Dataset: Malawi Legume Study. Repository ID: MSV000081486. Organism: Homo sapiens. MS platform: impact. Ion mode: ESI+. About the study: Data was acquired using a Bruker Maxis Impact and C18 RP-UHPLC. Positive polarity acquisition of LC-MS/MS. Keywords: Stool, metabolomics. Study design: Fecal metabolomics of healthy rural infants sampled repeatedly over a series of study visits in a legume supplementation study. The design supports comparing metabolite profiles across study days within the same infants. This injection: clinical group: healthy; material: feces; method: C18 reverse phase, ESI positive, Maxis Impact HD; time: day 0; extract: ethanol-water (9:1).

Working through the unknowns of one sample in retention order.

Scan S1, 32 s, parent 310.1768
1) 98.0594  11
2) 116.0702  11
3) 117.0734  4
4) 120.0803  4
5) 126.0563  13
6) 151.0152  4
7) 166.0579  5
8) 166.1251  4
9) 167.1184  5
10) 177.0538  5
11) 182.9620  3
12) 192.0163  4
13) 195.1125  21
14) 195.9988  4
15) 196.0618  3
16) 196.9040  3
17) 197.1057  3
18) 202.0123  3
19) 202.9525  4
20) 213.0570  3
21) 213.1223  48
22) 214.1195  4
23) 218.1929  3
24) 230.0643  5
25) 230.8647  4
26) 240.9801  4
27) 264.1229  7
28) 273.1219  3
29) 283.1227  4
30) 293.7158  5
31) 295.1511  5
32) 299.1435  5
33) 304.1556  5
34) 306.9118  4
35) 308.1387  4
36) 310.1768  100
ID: Ion C15H24N3O4+, likely [M+H]+ of C15H23N3O4; structure open.
Peak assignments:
- 98.0594: C5H8NO+
- 116.0702: C5H10NO2+
- 120.0803: C8H10N+
- 126.0563: C6H8NO2+
- 167.1184: C9H15N2O+
- 177.0538: C10H9O3+
- 195.1125: C10H15N2O2+
- 196.0618: C9H10NO4+
- 213.1223: C10H17N2O3+ (C5H7NO lost)
- 214.1195: C9H16N3O3+ (C6H8O lost)
- 264.1229: C14H18NO4+ (CH6N2 lost)
- 310.1768: C15H24N3O4+ precursor
Possible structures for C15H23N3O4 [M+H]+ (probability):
- Pro-Pro-Pro, O=C(O)C1CCCN1C(=O)C1CCCN1C(=O)C1CCCN1: 0.40
- CC(O)C1C(=O)N2CCCC2C(=O)N2CCCC2C(=O)N1C (in silico): 0.05
- none of these: 0.55

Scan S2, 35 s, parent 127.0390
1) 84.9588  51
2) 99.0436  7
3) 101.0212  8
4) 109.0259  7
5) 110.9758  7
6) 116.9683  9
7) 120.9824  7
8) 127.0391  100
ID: Ion formula probably C6H7O3+.

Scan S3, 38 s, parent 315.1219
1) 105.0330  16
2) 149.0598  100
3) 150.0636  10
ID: Likely Diethylene glycol dibenzoate, O=C(OCCOCCOC(=O)c1ccccc1)c1ccccc1 (C18H18O5, [M+H]+). This scan alone may not settle the call.
Peak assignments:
- 105.0330: C7H5O+ benzoyl
- 149.0598: C9H9O2+
Possible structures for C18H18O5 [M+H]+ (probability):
- Diethylene glycol dibenzoate, O=C(OCCOCCOC(=O)c1ccccc1)c1ccccc1: 0.87
- none of these: 0.13

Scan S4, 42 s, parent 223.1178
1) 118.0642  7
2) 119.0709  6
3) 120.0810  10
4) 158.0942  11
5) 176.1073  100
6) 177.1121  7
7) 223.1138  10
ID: Low-mass fragments fit 120.0810 C8H10N+, 119.0709 C5H11O3+.

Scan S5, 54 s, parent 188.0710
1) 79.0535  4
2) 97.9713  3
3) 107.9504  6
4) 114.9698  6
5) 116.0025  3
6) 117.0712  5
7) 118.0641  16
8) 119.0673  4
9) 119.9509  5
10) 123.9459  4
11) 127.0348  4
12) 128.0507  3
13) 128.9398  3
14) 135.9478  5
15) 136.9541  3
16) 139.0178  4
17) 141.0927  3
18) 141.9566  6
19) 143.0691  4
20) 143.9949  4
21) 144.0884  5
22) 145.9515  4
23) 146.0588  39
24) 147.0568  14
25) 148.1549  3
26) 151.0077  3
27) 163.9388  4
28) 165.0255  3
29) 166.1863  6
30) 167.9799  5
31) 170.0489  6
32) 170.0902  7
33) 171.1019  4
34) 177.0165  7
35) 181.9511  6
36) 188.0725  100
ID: Low-mass fragments fit 128.0507 C9H6N+, 117.0712 C9H9+.

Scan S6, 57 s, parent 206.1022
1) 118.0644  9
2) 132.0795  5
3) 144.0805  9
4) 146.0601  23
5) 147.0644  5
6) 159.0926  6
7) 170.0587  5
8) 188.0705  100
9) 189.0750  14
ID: Unknown.

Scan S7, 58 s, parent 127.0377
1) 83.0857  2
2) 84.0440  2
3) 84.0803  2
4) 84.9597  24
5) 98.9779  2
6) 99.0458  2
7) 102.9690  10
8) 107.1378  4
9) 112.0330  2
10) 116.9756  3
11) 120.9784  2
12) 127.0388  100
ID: Likely inorganic or metal-containing ion.

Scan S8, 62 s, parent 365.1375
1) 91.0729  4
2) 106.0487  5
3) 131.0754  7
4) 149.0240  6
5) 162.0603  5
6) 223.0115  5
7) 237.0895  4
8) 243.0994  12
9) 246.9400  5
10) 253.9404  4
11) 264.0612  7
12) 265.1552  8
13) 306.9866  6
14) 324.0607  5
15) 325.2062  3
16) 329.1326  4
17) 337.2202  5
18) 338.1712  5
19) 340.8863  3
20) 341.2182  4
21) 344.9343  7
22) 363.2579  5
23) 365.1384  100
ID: Ion formula C20H22NaO5+; adduct and structure open. Another ion of the same compound would help confirm this.

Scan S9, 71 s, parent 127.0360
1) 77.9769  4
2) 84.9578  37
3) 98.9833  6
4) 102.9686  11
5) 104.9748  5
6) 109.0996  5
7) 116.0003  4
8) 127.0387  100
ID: Likely inorganic or metal-containing ion. This scan alone may not settle the call.

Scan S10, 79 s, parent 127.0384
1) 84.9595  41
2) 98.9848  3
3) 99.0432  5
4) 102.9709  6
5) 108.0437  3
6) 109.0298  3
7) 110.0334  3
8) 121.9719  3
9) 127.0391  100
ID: Likely inorganic or metal-containing ion.

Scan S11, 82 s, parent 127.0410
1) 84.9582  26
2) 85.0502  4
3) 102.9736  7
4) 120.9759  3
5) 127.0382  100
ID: Likely inorganic or metal-containing ion.

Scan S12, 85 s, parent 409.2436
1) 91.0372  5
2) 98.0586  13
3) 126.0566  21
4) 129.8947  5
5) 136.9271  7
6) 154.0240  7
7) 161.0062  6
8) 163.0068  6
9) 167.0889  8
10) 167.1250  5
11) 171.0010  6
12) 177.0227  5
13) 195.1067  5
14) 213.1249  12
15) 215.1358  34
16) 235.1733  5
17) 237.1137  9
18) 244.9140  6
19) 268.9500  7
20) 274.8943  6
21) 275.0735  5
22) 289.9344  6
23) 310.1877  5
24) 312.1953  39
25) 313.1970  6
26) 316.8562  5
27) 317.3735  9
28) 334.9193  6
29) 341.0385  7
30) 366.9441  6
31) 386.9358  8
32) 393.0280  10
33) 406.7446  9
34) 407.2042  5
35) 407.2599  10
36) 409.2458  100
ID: Ion formula C20H33N4O5+; adduct and structure open. This scan alone may not settle the call.

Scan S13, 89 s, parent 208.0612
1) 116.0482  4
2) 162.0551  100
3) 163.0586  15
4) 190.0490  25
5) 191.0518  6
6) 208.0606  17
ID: Ion C10H10NO4+, likely [M+H]+ of C10H9NO4; structure open. This scan alone may not settle the call.
Peak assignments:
- 162.0551: C9H8NO2+ (CH2O2 lost)
- 190.0490: C10H8NO3+ (H2O lost)
- 208.0606: C10H10NO4+ precursor

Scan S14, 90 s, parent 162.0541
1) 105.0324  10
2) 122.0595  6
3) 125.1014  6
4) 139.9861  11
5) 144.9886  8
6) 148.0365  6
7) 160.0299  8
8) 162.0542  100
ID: Ion formula probably C9H8NO2+. This scan alone may not settle the call.

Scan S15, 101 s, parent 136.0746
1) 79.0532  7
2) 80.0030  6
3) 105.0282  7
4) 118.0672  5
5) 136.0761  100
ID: Ion formula probably C8H10NO+. This scan alone may not settle the call.
